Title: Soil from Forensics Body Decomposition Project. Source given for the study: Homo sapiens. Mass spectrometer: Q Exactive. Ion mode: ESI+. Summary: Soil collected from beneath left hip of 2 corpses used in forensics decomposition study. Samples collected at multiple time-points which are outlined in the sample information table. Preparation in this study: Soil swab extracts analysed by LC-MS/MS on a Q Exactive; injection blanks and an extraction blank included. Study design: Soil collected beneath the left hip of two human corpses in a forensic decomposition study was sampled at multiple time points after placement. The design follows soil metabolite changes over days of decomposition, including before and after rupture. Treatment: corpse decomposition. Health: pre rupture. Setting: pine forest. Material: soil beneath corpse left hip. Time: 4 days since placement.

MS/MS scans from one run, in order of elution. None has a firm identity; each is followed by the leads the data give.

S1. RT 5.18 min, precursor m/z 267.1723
MZ = 81.0704 ab = 24
MZ = 95.0860 ab = 27
MZ = 98.9846 ab = 999 annotation = H4O4P+
MZ = 109.1014 ab = 22
MZ = 155.0467 ab = 89 annotation = C4H12O4P+
MZ = 211.1089 ab = 29
MZ = 252.0932 ab = 83
MZ = 253.0968 ab = 22
ID: [M+H]+ of C12H27O4P, probably Tributyl phosphate, CCCCOP(=O)(OCCCC)OCCCC. Likely class: Organic phosphoric acids and derivatives. (p = 0.89).
Possible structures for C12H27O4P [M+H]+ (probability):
  Tributyl phosphate, CCCCOP(=O)(OCCCC)OCCCC 0.89
  something else 0.11

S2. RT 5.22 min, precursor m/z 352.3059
MZ = 81.0704 ab = 352 annotation = C6H9+
MZ = 85.1017 ab = 249 annotation = C6H13+
MZ = 89.0602 ab = 999
MZ = 95.0859 ab = 425 annotation = C7H11+
MZ = 109.1014 ab = 271 annotation = C8H13+
MZ = 121.1013 ab = 230 annotation = C9H13+
MZ = 133.0859 ab = 445
MZ = 153.1272 ab = 326 annotation = C10H17O+
MZ = 183.1378 ab = 409 annotation = C11H19O2+
MZ = 195.1226 ab = 435 annotation = C8H19O5+
MZ = 230.1398 ab = 346
MZ = 251.2367 ab = 232 annotation = C17H31O+
MZ = 279.2316 ab = 252
MZ = 335.2792 ab = 478 annotation = C18H39O5+
ID: [M+NH4]+ of C18H38O5; a weak lead is 2-[2-[2-(2-decoxyethoxy)ethoxy]ethoxy]ethanol, CCCCCCCCCCOCCOCCOCCOCCO or something close to it. Likely class: Organooxygen compounds. (p = 0.51).
Possible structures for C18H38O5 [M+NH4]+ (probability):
  2-[2-[2-(2-decoxyethoxy)ethoxy]ethoxy]ethanol, CCCCCCCCCCOCCOCCOCCOCCO 0.43
  2-[2-[2-[2-(8-methylnonoxy)ethoxy]ethoxy]ethoxy]ethanol, CC(C)CCCCCCCOCCOCCOCCOCCO 0.06
  something else 0.51

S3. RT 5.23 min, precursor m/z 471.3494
MZ = 95.0870 ab = 104
MZ = 109.1015 ab = 86 annotation = C8H13+
MZ = 119.0857 ab = 86 annotation = C9H11+
MZ = 121.1013 ab = 95 annotation = C9H13+
MZ = 135.1169 ab = 95 annotation = C10H15+
MZ = 175.1482 ab = 93 annotation = C13H19+
MZ = 187.1480 ab = 95 annotation = C14H19+
MZ = 189.1636 ab = 182 annotation = C14H21+
MZ = 191.1792 ab = 113 annotation = C14H23+
MZ = 201.1668 ab = 97
MZ = 203.1793 ab = 86 annotation = C15H23+
MZ = 235.1690 ab = 99 annotation = C15H23O2+
MZ = 425.3419 ab = 93 annotation = C29H45O2+
MZ = 471.3479 ab = 999 annotation = C30H47O4+ precursor
ID: Tentatively enoxolone, CC1(C(=O)O)CCC2(C)CCC3(C)C(=CC(=O)C4C5(C)CCC(O)C(C)(C)C5CCC43C)C2C1 (C30H46O4, [M+H]+). Likely class: Prenol lipids. (p = 0.62).
Possible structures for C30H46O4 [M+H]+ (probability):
  enoxolone, CC1(C(=O)O)CCC2(C)CCC3(C)C(=CC(=O)C4C5(C)CCC(O)C(C)(C)C5CCC43C)C2C1 0.62
  Obtusilin, CC1CCC2(C(=O)O)CCC3(C)C(=CC(=O)C4C5(C)CCC(O)C(C)(C)C5CCC43C)C2C1C 0.13
  CC1(C)CCC2(C(=O)O)CCC3(C)C(=CC(=O)C4C5(C)CCC(O)C(C)(C)C5CCC43C)C2C1 0.05
  CC1(C(=O)O)CCC2(C)CCC3(C)C(C(=O)C=C4C5(C)CCC(O)C(C)(C)C5CCC43C)C2C1 0.05
  something else 0.15

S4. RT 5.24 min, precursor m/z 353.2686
MZ = 81.0705 ab = 985 annotation = C6H9+
MZ = 83.0861 ab = 819 annotation = C6H11+
MZ = 89.0602 ab = 620
MZ = 95.0859 ab = 964 annotation = C7H11+
MZ = 107.0870 ab = 573
MZ = 109.1014 ab = 773 annotation = C8H13+
MZ = 121.1013 ab = 720 annotation = C9H13+
MZ = 135.1168 ab = 587 annotation = C10H15+
MZ = 153.1273 ab = 718 annotation = C10H17O+
MZ = 183.1378 ab = 538 annotation = C11H19O2+
MZ = 199.0731 ab = 675
MZ = 230.1398 ab = 999
MZ = 337.1245 ab = 497
MZ = 353.2673 ab = 850 annotation = C21H37O4+ precursor
ID: C21H37O4+; most likely C21H36O4 as [M+H]+. No structure assigned. (p = 0.80)

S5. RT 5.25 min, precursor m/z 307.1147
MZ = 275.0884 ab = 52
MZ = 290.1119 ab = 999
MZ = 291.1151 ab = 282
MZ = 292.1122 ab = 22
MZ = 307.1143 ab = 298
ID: Tentative formulas, best first: C20H19OS+ (63% of fragment height). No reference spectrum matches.

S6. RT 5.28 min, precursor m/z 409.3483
MZ = 81.0704 ab = 358 annotation = C6H9+
MZ = 89.0602 ab = 999
MZ = 95.0860 ab = 642 annotation = C7H11+
MZ = 107.0858 ab = 691 annotation = C8H11+
MZ = 109.1015 ab = 427 annotation = C8H13+
MZ = 121.1013 ab = 443 annotation = C9H13+
MZ = 133.0859 ab = 562
MZ = 135.1168 ab = 310 annotation = C10H15+
MZ = 149.1324 ab = 377 annotation = C11H17+
MZ = 177.1638 ab = 463 annotation = C13H21+
MZ = 203.1793 ab = 780 annotation = C15H23+
MZ = 205.1584 ab = 795 annotation = C14H21O+
MZ = 365.2892 ab = 538
MZ = 409.3495 ab = 453 annotation = C29H45O+ precursor
ID: Composition C29H45O+; not identified further. (p = 0.99).
Possible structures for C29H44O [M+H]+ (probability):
  24-Norursa-3,12-dien-11-one, CC1=CCCC2(C)C1CCC1(C)C2C(=O)C=C2C3C(C)C(C)CCC3(C)CCC21C 0.16
  CC1(C)CCC2=C(C1)C1=CCC3C4(C)CCC(=O)C(C)(C)C4CCC3(C)C1(C)CC2 (in silico) 0.03
  something else 0.81

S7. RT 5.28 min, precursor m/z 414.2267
MZ = 81.0704 ab = 37
MZ = 93.0703 ab = 32
MZ = 95.0860 ab = 57 annotation = C7H11+
MZ = 105.0702 ab = 32
MZ = 107.0858 ab = 90 annotation = C8H11+
MZ = 109.1014 ab = 46 annotation = C8H13+
MZ = 119.0857 ab = 999 annotation = C9H11+
MZ = 120.0890 ab = 109
MZ = 121.1012 ab = 40
MZ = 129.0545 ab = 33
MZ = 133.0647 ab = 31
MZ = 133.1010 ab = 39
MZ = 135.0804 ab = 144 annotation = C9H11O+
MZ = 159.1165 ab = 43 annotation = C12H15+
ID: C24H32NO5+; most likely C24H28O5 as [M+NH4]+. No structure assigned. (p = 0.81)

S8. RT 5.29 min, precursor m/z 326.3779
MZ = 81.0705 ab = 10
MZ = 95.0164 ab = 10
MZ = 95.0859 ab = 10
MZ = 102.1281 ab = 48 annotation = C6H16N+
MZ = 151.0863 ab = 11
MZ = 214.2527 ab = 138 annotation = C14H32N+
MZ = 215.2562 ab = 25
MZ = 285.1272 ab = 11
MZ = 295.0760 ab = 16
MZ = 299.1418 ab = 14
MZ = 309.1268 ab = 19
MZ = 310.0823 ab = 17
MZ = 312.1146 ab = 12
MZ = 326.3777 ab = 999 annotation = C22H48N+ precursor
ID: Best ion formula, uncertain: C22H48N+. This spectrum alone may not be enough to confirm it. (p = 0.70)

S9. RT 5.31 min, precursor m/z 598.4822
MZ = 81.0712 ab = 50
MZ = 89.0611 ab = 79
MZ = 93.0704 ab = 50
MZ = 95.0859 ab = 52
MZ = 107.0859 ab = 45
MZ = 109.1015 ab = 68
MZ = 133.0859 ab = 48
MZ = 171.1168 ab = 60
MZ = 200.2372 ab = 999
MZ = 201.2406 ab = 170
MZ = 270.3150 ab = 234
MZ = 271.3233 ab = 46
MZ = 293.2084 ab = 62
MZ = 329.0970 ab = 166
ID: Low-mass fragments fit 171.1168 C13H15+, 109.1015 C8H13+, 95.0859 C7H11+, 93.0704 C7H9+. No formula scored well. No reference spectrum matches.

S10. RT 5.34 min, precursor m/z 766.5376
MZ = 85.1017 ab = 220 annotation = C6H13+
MZ = 87.0446 ab = 292 annotation = C4H7O2+
MZ = 89.0602 ab = 999 annotation = C4H9O2+
MZ = 95.0869 ab = 72 annotation = C7H11+
MZ = 121.0653 ab = 147 annotation = C8H9O+
MZ = 131.0703 ab = 104 annotation = C6H11O3+
MZ = 133.0860 ab = 720 annotation = C6H13O3+
MZ = 147.0804 ab = 122 annotation = C10H11O+
MZ = 165.0912 ab = 86 annotation = C10H13O2+
MZ = 175.0987 ab = 71
MZ = 177.1122 ab = 193 annotation = C8H17O4+
MZ = 247.2056 ab = 222 annotation = C17H27O+
MZ = 291.2312 ab = 274 annotation = C19H31O2+
MZ = 749.5201 ab = 73
ID: [M+NH4]+ of C39H72O13; a weak lead is CCCCCCCCCc1ccc(OCCOCCOCCOCCOCCOCCOCCOCCOCCOCCOCCOCCO)cc1 or something close to it. (p = 0.52).
Possible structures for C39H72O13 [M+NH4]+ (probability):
  CCCCCCCCCc1ccc(OCCOCCOCCOCCOCCOCCOCCOCCOCCOCCOCCOCCO)cc1 0.33
  CCCCCCC(C)(C)c1ccc(OCCOCCOCCOCCOCCOCCOCCOCCOCCOCCOCCOCCO)cc1 0.04
  something else 0.63

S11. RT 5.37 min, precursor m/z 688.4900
MZ = 81.0704 ab = 305 annotation = C6H9+
MZ = 85.1017 ab = 247 annotation = C6H13+
MZ = 89.0602 ab = 999
MZ = 95.0859 ab = 360 annotation = C7H11+
MZ = 109.1015 ab = 224 annotation = C8H13+
MZ = 121.1028 ab = 247
MZ = 133.0860 ab = 577
MZ = 147.1167 ab = 194 annotation = C11H15+
MZ = 184.0733 ab = 223 annotation = C5H15NO4P+
MZ = 355.1887 ab = 238
MZ = 357.2033 ab = 225 annotation = C15H34O7P+
MZ = 371.1839 ab = 266
MZ = 373.1984 ab = 315
MZ = 549.4872 ab = 636 annotation = C35H65O4+
ID: Best ion formula, uncertain: C37H71NO8P+. (p = 0.56)

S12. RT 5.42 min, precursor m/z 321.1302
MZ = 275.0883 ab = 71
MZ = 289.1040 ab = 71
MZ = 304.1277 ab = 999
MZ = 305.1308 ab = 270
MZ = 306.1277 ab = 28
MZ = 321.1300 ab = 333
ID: Tentative formulas, best first: C21H21OS+ (63% of fragment height); C12H21N2O8+ (66% of fragment height). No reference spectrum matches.

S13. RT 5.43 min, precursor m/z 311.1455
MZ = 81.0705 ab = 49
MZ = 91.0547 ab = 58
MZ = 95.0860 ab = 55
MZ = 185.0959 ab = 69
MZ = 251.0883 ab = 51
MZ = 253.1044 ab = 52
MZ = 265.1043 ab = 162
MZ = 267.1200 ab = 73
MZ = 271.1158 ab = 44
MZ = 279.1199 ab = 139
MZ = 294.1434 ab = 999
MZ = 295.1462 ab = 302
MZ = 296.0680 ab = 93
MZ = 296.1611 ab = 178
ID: Mass differences fit CH4O to 279.1199, C2H6O to 265.1043. Low-mass fragments fit 95.0860 C7H11+, 91.0547 C7H7+. No formula scored well. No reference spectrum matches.

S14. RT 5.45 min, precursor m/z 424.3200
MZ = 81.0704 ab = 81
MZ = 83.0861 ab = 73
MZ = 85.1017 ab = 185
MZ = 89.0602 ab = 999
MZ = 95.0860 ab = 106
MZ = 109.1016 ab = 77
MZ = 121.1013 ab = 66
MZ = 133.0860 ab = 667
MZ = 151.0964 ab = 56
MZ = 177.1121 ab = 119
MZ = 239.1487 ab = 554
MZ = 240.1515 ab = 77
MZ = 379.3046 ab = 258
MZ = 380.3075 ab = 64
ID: Low-mass fragments fit 121.1013 C9H13+, 109.1016 C8H13+, 95.0860 C7H11+, 89.0602 C4H9O2+, 85.1017 C6H13+, 83.0861 C6H11+, 81.0704 C6H9+. No formula scored well. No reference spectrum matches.

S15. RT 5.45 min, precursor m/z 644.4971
MZ = 81.0705 ab = 94 annotation = C6H9+
MZ = 85.1017 ab = 189 annotation = C6H13+
MZ = 87.0447 ab = 76 annotation = C4H7O2+
MZ = 89.0602 ab = 999 annotation = C4H9O2+
MZ = 95.0859 ab = 87 annotation = C7H11+
MZ = 109.1015 ab = 92 annotation = C8H13+
MZ = 117.0913 ab = 96 annotation = C6H13O2+
MZ = 133.0860 ab = 563 annotation = C6H13O3+
MZ = 171.0139 ab = 181 annotation = C3H7O8+
MZ = 177.1123 ab = 182 annotation = C8H17O4+
MZ = 187.1115 ab = 94 annotation = C13H15O+
MZ = 257.2478 ab = 73 annotation = C16H33O2+
MZ = 343.2220 ab = 69
MZ = 345.2374 ab = 77
ID: [M+NH4]+ of C32H66O11; a weak lead is CCCCCCCCCCCCOCCOCCOCCOCCOCCOCCOCCOCCOCCOCCO or something close to it. Likely class: Organooxygen compounds. (p = 0.61).
Possible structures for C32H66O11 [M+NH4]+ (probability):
  CCCCCCCCCCCCOCCOCCOCCOCCOCCOCCOCCOCCOCCOCCO 0.61
  CC(C)CC(C)CC(CC(C)C)OCCOCCOCCOCCOCCOCCOCCOCCOCCOCCO 0.03
  something else 0.36

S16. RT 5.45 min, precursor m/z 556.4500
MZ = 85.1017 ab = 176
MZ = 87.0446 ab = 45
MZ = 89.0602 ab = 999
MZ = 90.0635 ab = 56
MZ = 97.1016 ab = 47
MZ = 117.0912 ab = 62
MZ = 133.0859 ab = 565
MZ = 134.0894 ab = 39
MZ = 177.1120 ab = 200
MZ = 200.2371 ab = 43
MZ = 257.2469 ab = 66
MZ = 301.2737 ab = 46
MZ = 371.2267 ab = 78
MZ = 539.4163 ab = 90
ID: Low-mass fragments fit 89.0602 C4H9O2+, 85.1017 C6H13+. No formula scored well. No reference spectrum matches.

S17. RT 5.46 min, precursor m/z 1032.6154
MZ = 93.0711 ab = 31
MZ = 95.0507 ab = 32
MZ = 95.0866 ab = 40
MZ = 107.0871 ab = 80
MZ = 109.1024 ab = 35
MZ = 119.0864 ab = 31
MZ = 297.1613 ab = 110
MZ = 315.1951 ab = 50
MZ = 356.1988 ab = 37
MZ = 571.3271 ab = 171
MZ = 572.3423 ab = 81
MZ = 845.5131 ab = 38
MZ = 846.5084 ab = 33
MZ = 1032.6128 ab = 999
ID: Low-mass fragments fit 119.0864 C9H11+, 109.1024 C8H13+, 95.0866 C7H11+, 93.0711 C7H9+. No formula scored well. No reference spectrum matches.

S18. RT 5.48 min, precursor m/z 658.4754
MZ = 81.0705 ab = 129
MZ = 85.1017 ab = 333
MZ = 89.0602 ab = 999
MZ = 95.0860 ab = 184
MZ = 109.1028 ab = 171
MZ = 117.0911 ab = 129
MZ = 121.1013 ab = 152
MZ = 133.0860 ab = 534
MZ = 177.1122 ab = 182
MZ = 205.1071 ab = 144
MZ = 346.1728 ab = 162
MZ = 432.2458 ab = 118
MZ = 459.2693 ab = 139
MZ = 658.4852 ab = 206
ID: Low-mass fragments fit 121.1013 C9H13+, 95.0860 C7H11+, 89.0602 C4H9O2+, 85.1017 C6H13+, 81.0705 C6H9+. No formula scored well. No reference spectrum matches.

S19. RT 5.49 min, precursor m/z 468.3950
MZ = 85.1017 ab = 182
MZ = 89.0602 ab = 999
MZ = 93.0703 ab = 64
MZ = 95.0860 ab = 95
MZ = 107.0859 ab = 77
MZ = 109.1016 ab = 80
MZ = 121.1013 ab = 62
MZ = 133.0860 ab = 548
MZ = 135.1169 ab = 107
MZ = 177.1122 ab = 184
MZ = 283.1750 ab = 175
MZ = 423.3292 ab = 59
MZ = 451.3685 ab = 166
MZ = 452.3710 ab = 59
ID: Mass differences fit NH3 to 451.3685. Low-mass fragments fit 135.1169 C10H15+, 121.1013 C9H13+, 109.1016 C8H13+, 107.0859 C8H11+, 95.0860 C7H11+, 93.0703 C7H9+, 89.0602 C4H9O2+, 85.1017 C6H13+. No formula scored well. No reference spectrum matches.

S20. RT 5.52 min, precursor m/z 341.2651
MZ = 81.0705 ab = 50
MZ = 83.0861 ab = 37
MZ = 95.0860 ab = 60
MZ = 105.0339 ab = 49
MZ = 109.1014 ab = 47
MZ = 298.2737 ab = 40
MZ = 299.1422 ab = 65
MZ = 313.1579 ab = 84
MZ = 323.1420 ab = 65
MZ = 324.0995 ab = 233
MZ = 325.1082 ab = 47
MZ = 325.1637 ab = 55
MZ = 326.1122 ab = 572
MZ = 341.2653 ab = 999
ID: Low-mass fragments fit 109.1014 C8H13+, 95.0860 C7H11+, 83.0861 C6H11+, 81.0705 C6H9+. No formula scored well. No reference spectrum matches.

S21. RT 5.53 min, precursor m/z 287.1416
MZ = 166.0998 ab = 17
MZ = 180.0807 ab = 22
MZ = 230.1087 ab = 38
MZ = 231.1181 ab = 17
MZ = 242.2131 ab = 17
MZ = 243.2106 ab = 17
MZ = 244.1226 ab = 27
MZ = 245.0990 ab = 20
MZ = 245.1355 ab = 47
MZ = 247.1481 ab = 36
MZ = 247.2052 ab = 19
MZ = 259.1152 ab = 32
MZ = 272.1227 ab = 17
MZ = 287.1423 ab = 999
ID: No formula scored well. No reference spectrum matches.

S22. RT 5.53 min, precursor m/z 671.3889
MZ = 95.0859 ab = 41 annotation = C7H11+
MZ = 109.1014 ab = 46 annotation = C8H13+
MZ = 301.2152 ab = 49
MZ = 321.1817 ab = 116 annotation = C20H26NaO2+
MZ = 337.1770 ab = 125 annotation = C20H26NaO3+
MZ = 339.1927 ab = 266 annotation = C20H28NaO3+
MZ = 340.1956 ab = 51
MZ = 353.1720 ab = 87 annotation = C20H26NaO4+
MZ = 355.1876 ab = 64 annotation = C20H28NaO4+
MZ = 357.2032 ab = 376 annotation = C20H30NaO4+
MZ = 358.2071 ab = 74
MZ = 373.1992 ab = 42
MZ = 653.3818 ab = 33 annotation = C40H54NaO6+
MZ = 671.3915 ab = 999 annotation = C40H56NaO7+ precursor
ID: C40H56NaO7+; most likely C40H56O7 as [M+Na]+. No structure assigned. (p = 0.87)

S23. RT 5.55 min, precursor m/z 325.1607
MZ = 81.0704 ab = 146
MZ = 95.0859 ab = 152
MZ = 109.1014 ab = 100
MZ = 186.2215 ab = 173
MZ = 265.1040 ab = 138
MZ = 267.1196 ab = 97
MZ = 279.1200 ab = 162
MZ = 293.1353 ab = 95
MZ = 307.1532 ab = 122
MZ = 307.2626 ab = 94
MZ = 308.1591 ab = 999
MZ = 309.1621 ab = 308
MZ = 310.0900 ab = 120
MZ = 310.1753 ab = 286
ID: Mass differences fit C2H6O to 279.1200. Low-mass fragments fit 109.1014 C8H13+, 95.0859 C7H11+, 81.0704 C6H9+. No formula scored well. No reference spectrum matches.

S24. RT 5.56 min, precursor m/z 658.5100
MZ = 81.0705 ab = 102 annotation = C6H9+
MZ = 85.1018 ab = 142 annotation = C6H13+
MZ = 87.0446 ab = 81 annotation = C4H7O2+
MZ = 89.0602 ab = 999 annotation = C4H9O2+
MZ = 93.0704 ab = 55 annotation = C7H9+
MZ = 95.0870 ab = 89
MZ = 97.1016 ab = 58 annotation = C7H13+
MZ = 109.1015 ab = 90 annotation = C8H13+
MZ = 117.0914 ab = 71 annotation = C6H13O2+
MZ = 121.1014 ab = 62 annotation = C9H13+
MZ = 133.0860 ab = 661 annotation = C6H13O3+
MZ = 177.1121 ab = 210 annotation = C8H17O4+
MZ = 200.2377 ab = 60 annotation = C13H30N+
MZ = 459.2782 ab = 72 annotation = C20H43O11+
ID: [M+NH4]+ of C33H68O11; a weak lead is C13-Alcohol-10-ethoxylate, CCCCCCCCCCCCCOCCOCCOCCOCCOCCOCCOCCOCCOCCOCCO or something close to it. Likely class: Organooxygen compounds. (p = 0.52).
Possible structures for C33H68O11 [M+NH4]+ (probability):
  C13-Alcohol-10-ethoxylate, CCCCCCCCCCCCCOCCOCCOCCOCCOCCOCCOCCOCCOCCOCCO 0.41
  CC(C)CCCCCCCCCCOCCOCCOCCOCCOCCOCCOCCOCCOCCOCCO 0.05
  something else 0.54

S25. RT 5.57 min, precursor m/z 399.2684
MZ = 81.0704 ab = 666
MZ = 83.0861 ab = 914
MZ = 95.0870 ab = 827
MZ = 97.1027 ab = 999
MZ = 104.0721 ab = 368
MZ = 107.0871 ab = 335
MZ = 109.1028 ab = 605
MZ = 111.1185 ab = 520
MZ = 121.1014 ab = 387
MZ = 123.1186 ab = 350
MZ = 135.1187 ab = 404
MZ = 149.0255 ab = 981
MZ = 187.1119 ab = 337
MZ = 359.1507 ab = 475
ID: Low-mass fragments fit 121.1014 C9H13+, 83.0861 C6H11+, 81.0704 C6H9+. No formula scored well. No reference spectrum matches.

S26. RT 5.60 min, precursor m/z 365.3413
MZ = 81.0705 ab = 282 annotation = C6H9+
MZ = 83.0861 ab = 381 annotation = C6H11+
MZ = 95.0860 ab = 357 annotation = C7H11+
MZ = 97.1016 ab = 516 annotation = C7H13+
MZ = 107.0860 ab = 135 annotation = C8H11+
MZ = 109.1015 ab = 261 annotation = C8H13+
MZ = 111.1171 ab = 280 annotation = C8H15+
MZ = 121.1014 ab = 134 annotation = C9H13+
MZ = 123.1169 ab = 175 annotation = C9H15+
MZ = 135.1168 ab = 144 annotation = C10H15+
MZ = 200.2403 ab = 333
MZ = 321.1687 ab = 144
MZ = 348.1029 ab = 189
MZ = 350.1125 ab = 999
ID: Composition C24H45O2+; not identified further. Likely class: Fatty Acyls. (p = 1.00)

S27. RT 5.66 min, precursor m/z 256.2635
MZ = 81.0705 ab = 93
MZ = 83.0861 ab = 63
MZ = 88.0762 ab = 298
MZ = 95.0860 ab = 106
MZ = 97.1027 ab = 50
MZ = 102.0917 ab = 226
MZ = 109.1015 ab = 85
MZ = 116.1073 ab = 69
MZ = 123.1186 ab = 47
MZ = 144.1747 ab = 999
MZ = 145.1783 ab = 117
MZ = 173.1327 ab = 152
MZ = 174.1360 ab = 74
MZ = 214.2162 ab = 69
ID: Tentative formulas, best first: C16H34NO+ (68% of fragment height). If right, neutral C16H33NO, [M+H]+. Assuming C16H34NO+: main product ions: 214.2162 C13H28NO+, 144.1747 C9H22N+, 116.1073 C6H14NO+, 109.1015 C8H13+, 102.0917 C5H12NO+, 95.0860 C7H11+, 88.0762 C4H10NO+, 83.0861 C6H11+, 81.0705 C6H9+. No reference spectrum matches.

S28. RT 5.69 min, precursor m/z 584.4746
MZ = 81.0705 ab = 42 annotation = C6H9+
MZ = 83.0861 ab = 46 annotation = C6H11+
MZ = 85.1017 ab = 137 annotation = C6H13+
MZ = 87.0446 ab = 45 annotation = C4H7O2+
MZ = 89.0602 ab = 999 annotation = C4H9O2+
MZ = 95.0860 ab = 43 annotation = C7H11+
MZ = 97.1017 ab = 49 annotation = C7H13+
MZ = 117.0912 ab = 48 annotation = C6H13O2+
MZ = 133.0860 ab = 584 annotation = C6H13O3+
MZ = 134.0894 ab = 48
MZ = 177.1120 ab = 186 annotation = C8H17O4+
MZ = 285.2783 ab = 55 annotation = C18H37O2+
MZ = 371.2271 ab = 97 annotation = C16H35O9+
MZ = 567.4465 ab = 74 annotation = C30H63O9+
ID: C30H66NO9+; most likely C30H62O9 as [M+NH4]+. No structure assigned. A better scan would help confirm this. (p = 0.76).
Possible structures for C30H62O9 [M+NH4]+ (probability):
  CCCCCCCCCCCCCCOCCOCCOCCOCCOCCOCCOCCOCCO 0.45
  something else 0.55

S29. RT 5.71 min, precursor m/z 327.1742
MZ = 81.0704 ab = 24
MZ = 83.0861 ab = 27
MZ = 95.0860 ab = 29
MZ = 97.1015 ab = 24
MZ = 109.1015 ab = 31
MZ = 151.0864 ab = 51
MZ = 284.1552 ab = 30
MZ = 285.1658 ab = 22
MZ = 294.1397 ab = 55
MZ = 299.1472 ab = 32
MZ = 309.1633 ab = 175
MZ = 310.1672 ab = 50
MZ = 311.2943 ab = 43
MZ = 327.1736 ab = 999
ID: Mass differences fit H2O to 309.1633. Tentative formulas, best first: C24H23O+ (58% of fragment height); C16H27N2O3S+ (64% of fragment height). Assuming C24H23O+: assigned ions: 309.1633 C24H21+, 285.1658 C22H21+, 109.1015 C8H13+, 97.1015 C7H13+, 95.0860 C7H11+, 83.0861 C6H11+, 81.0704 C6H9+. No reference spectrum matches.
